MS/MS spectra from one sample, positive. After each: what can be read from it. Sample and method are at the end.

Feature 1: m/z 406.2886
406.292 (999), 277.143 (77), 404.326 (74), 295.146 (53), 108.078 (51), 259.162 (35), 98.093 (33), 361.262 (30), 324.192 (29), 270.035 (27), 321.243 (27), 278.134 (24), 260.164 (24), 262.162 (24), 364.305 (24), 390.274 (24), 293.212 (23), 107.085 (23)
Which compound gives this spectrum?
Precursor loses CH3NO to 361.262. Small ions: 107.085 C8H11+. Observed at 32.1 min.

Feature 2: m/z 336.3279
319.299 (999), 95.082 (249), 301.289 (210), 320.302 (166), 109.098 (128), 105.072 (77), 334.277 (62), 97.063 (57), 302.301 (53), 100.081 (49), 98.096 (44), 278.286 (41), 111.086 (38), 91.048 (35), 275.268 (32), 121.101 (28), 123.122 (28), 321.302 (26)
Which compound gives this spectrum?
Precursor loses NH3 to 319.299, H2O + NH3 to 301.289. Ion formula probably C22H42NO+. Observed at 32.1 min.

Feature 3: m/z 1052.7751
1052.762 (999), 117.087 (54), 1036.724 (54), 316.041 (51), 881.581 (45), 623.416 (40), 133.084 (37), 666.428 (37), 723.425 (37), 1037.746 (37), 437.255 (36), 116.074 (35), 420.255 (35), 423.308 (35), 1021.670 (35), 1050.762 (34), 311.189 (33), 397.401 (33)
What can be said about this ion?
Ion formula probably C52H110NO19+. This scan alone may not settle the call. Observed at 32.3 min.

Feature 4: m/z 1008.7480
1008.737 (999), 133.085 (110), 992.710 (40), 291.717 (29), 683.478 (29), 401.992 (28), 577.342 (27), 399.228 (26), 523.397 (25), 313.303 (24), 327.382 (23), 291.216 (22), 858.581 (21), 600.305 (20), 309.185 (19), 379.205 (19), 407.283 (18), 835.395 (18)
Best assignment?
Ion formula probably C50H106NO18+. This scan alone may not settle the call. Observed at 32.3 min.

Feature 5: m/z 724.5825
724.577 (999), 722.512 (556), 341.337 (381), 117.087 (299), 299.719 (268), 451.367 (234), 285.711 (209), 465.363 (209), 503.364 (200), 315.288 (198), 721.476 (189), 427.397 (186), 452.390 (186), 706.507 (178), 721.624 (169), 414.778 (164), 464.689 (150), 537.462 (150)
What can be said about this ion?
Ion formula probably C42H78NO8+. This ion alone may not settle the call. Observed at 32.6 min.

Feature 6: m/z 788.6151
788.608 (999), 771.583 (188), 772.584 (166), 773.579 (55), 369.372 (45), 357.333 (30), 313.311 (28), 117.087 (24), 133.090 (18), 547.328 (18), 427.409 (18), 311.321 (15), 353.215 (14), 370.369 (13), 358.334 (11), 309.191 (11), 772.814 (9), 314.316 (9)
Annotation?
Precursor loses NH3 to 771.583. Ion C40H86NO13+, likely [M+NH4]+ of C40H82O13; structure open. Observed at 32.7 min.
Candidates for C40H82O13 [M+NH4]+, with the chance of each: CCCCCCCCCCCCCCCCOCCOCCOCCOCCOCCOCCOCCOCCOCCOCCOCCOCCO 46%; CCCCCCCCC(CCCCCC)COCCOCCOCCOCCOCCOCCOCCOCCOCCOCCOCCOCCO 6%; CCCCCCCCCCCCC(CC)COCCOCCOCCOCCOCCOCCOCCOCCOCCOCCOCCOCCO 3%; none of these 45%

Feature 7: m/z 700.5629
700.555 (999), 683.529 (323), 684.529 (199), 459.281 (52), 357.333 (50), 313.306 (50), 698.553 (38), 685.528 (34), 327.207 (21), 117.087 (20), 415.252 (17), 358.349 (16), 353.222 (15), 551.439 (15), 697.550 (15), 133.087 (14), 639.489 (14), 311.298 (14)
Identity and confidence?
Precursor loses NH3 to 683.529. Ion formula probably C36H78NO11+. Observed at 32.8 min.

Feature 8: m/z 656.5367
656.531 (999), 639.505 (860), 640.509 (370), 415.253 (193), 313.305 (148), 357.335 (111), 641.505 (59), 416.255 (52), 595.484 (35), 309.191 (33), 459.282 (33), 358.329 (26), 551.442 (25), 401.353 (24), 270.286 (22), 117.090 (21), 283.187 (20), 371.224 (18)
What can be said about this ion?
Precursor loses NH3 to 639.505. [M+NH4]+ of C34H70O10; a weak lead is CCCCCCCCCCCCCCCCOCCOCCOCCOCCOCCOCCOCCOCCOCCO or something close to it. Class: Organooxygen compounds. Observed at 32.9 min.
Candidates for C34H70O10 [M+NH4]+, with the chance of each: CCCCCCCCCCCCCCCCOCCOCCOCCOCCOCCOCCOCCOCCOCCO 51%; none of these 49%

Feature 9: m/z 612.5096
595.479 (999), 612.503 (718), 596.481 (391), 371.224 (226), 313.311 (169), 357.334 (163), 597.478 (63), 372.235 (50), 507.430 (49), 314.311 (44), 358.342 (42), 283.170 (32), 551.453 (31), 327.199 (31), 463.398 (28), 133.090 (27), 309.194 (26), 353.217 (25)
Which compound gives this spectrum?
Precursor loses NH3 to 595.479. [M+NH4]+ of C32H66O9; a weak lead is CCCCCCCCCCCCCCCCOCCOCCOCCOCCOCCOCCOCCOCCO or something close to it. Class: Organooxygen compounds. Observed at 33.0 min.
Candidates for C32H66O9 [M+NH4]+, with the chance of each: CCCCCCCCCCCCCCCCOCCOCCOCCOCCOCCOCCOCCOCCO 58%; none of these 42%

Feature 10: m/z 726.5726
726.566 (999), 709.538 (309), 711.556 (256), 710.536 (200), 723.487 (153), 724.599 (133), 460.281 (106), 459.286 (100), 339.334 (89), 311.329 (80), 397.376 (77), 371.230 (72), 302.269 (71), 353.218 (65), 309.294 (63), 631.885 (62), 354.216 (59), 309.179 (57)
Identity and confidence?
Precursor loses NH3 to 709.538. Observed at 33.0 min.

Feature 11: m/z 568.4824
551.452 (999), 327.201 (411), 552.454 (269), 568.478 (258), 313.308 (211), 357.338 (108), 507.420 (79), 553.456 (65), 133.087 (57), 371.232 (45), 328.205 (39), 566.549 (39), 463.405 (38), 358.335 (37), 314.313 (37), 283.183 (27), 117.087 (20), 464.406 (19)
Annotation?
Precursor loses NH3 to 551.452. [M+NH4]+ of C30H62O8; a weak lead is CCCCCCCCCCCCCCCCOCCOCCOCCOCCOCCOCCOCCO or something close to it. Observed at 33.0 min.
Candidates for C30H62O8 [M+NH4]+, with the chance of each: CCCCCCCCCCCCCCCCOCCOCCOCCOCCOCCOCCOCCO 51%; CCCCCCCCC(CCCCCC)COCCOCCOCCOCCOCCOCCOCCO 4%; none of these 45%

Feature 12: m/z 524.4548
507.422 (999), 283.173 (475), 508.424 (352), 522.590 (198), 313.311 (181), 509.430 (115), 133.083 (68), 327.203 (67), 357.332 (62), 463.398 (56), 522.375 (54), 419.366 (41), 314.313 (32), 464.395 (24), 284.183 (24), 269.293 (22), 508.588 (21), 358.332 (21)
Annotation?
Precursor loses NH3 to 507.422. [M+NH4]+ of C28H58O7; a weak lead is CCCCCCCCCCCCCCCCOCCOCCOCCOCCOCCOCCO or something close to it. Class: Organooxygen compounds. Observed at 33.1 min.
Candidates for C28H58O7 [M+NH4]+, with the chance of each: CCCCCCCCCCCCCCCCOCCOCCOCCOCCOCCOCCO 51%; none of these 49%

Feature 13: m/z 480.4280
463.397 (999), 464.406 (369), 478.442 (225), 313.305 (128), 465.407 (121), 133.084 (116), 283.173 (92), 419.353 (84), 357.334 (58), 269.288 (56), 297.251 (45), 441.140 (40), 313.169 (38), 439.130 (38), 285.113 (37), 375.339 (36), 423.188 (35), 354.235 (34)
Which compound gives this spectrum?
Precursor loses NH3 to 463.397. Ion C26H58NO6+, likely [M+NH4]+ of C26H54O6; structure open. Class: Organooxygen compounds. This scan alone may not settle the call. Observed at 33.1 min.
Candidates for C26H54O6 [M+NH4]+, with the chance of each: 2-[2-[2-[2-(2-hexadecoxyethoxy)ethoxy]ethoxy]ethoxy]ethanol, CCCCCCCCCCCCCCCCOCCOCCOCCOCCOCCO 37%; none of these 63%

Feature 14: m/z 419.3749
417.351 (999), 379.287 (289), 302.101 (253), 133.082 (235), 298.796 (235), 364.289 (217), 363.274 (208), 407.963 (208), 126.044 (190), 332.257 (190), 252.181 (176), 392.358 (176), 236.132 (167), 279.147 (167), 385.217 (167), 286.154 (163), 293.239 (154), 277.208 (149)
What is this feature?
Ion formula probably C24H51O5+. This ion alone may not settle the call. Observed at 33.2 min.

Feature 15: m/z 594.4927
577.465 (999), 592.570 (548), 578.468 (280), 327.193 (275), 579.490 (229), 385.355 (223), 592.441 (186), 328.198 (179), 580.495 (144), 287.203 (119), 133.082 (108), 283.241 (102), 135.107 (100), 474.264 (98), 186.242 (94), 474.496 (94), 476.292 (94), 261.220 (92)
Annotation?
Precursor loses NH3 to 577.465. Ion formula probably C32H68NO8+. This scan alone may not settle the call. Observed at 33.2 min.

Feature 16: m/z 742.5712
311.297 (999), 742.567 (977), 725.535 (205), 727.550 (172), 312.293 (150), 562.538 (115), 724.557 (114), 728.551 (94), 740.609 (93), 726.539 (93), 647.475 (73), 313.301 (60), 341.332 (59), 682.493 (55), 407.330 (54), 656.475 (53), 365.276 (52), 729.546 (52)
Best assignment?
Precursor loses NH3 to 725.535, H2O to 724.557. Composition C38H80NO12+; not identified further. This scan alone may not settle the call. Observed at 33.3 min.

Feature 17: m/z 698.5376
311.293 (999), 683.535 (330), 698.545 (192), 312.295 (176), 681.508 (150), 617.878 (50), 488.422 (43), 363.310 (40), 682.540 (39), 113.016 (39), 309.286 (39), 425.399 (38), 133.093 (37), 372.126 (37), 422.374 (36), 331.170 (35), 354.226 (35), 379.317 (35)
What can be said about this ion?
Precursor loses NH3 to 681.508. [M+NH4]+ of C36H72O11; a weak lead is CCCCCCCCCCCCCCCCCC(=O)OCCOCCOCCOCCOCCOCCOCCOCCOCCO or something close to it. This scan alone may not settle the call. Observed at 33.3 min.
Candidates for C36H72O11 [M+NH4]+, with the chance of each: CCCCCCCCCCCCCCCCCC(=O)OCCOCCOCCOCCOCCOCCOCCOCCOCCO 66%; none of these 34%

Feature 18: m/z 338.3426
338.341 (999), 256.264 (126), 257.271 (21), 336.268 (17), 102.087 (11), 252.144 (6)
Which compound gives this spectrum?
Ion C22H44NO+, likely [M+H]+ of C22H43NO; structure open. Class: Fatty Acyls. Observed at 33.4 min.
Candidates for C22H43NO [M+H]+, with the chance of each: N-cyclohexylhexadecanamide, CCCCCCCCCCCCCCCC(=O)NC1CCCCC1 39%; none of these 61%

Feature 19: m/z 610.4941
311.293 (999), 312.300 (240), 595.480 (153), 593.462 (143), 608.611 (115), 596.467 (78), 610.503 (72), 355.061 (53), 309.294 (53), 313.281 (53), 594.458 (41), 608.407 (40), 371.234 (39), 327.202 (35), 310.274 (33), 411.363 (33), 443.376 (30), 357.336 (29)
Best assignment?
Precursor loses NH3 to 593.462. Ion C32H68NO9+, likely [M+NH4]+ of C32H64O9; structure open. Class: Fatty Acyls. This scan alone may not settle the call. Observed at 33.5 min.
Candidates for C32H64O9 [M+NH4]+, with the chance of each: CCCCCCCCCCCCCCCCCC(=O)OCCOCCOCCOCCOCCOCCOCCO 46%; none of these 54%

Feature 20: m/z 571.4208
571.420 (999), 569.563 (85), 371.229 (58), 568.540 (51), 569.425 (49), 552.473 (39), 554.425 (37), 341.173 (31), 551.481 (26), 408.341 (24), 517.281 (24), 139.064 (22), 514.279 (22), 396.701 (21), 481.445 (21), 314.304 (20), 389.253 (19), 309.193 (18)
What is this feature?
Composition C30H60NaO8+; not identified further. This ion alone may not settle the call. Observed at 33.5 min.

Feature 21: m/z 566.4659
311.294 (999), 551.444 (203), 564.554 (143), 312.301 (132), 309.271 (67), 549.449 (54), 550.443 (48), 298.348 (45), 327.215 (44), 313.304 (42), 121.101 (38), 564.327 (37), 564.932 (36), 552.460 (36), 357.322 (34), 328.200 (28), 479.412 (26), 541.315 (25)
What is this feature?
[M+NH4]+ of C30H60O8; a weak lead is CCCCCCCCCCCCCCCCCC(=O)OCCOCCOCCOCCOCCOCCO or something close to it. Class: Fatty Acyls. This scan alone may not settle the call. Observed at 33.5 min.
Candidates for C30H60O8 [M+NH4]+, with the chance of each: CCCCCCCCCCCCCCCCCC(=O)OCCOCCOCCOCCOCCOCCO 66%; none of these 34%

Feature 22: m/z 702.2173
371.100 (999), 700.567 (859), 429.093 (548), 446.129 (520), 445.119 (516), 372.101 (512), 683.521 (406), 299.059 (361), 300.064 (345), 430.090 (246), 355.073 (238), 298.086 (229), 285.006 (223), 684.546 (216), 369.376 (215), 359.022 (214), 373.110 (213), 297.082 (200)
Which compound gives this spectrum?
Likely siloxane background ion. This scan alone may not settle the call. Observed at 33.5 min.

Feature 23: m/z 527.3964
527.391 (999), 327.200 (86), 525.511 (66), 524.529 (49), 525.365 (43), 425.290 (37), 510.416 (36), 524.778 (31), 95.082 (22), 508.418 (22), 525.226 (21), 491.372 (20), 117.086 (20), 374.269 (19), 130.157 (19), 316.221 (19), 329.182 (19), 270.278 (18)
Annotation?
Precursor loses 2 H2O to 491.372. Small ions: 130.157 C8H20N+. Observed at 33.5 min.

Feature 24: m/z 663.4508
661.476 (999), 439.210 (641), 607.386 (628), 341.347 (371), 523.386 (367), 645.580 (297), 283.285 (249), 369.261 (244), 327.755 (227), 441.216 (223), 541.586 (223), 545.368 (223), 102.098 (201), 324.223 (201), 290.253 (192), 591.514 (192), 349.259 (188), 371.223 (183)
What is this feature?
Precursor loses C4H8 to 607.386. Ion formula probably C42H64O4P+. This scan alone may not settle the call. Observed at 34.0 min.

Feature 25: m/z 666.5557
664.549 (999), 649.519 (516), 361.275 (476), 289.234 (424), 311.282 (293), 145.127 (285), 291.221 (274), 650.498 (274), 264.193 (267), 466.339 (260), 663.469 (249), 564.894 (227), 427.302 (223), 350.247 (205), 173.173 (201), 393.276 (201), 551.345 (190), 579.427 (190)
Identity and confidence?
Precursor loses NH3 to 649.519. Observed at 34.1 min.

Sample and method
Organism or sample type: Streptomyces
MS platform: micrOTOF-Q II
Preparation in this study: Cultivation in A1 liquid medium, ethyl acetate extraction, LC-MS on micrOTOF-Q II.
Sample metadata: material: bacterial culture extract; method: micrOTOF-Q II; medium: A1 liquid medium; extract: ethyl acetate; strain: BRB-033
Data set: Marine Bacteria from Sao / Brazil
Repository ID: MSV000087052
